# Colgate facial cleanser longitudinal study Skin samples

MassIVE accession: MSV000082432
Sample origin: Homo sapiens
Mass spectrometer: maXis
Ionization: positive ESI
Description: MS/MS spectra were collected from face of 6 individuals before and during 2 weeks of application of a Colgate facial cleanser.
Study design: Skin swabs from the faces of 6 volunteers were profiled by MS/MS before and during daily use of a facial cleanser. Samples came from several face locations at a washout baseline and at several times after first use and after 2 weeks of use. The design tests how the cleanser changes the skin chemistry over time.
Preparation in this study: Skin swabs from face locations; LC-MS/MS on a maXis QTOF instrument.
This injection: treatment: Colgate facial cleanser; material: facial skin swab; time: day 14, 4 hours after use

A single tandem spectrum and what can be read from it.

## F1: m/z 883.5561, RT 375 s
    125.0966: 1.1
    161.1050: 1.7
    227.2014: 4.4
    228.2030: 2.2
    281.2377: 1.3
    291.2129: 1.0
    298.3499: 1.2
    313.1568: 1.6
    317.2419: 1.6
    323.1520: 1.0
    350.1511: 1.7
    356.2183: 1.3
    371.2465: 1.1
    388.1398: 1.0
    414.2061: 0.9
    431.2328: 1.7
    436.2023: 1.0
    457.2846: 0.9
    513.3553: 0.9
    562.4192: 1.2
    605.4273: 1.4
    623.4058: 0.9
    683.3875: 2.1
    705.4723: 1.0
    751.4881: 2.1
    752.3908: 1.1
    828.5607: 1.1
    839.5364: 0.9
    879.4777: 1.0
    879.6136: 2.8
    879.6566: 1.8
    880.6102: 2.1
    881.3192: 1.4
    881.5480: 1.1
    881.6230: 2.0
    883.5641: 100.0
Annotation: Ion formula probably C42H84NaO17+. This ion alone may not settle the call.
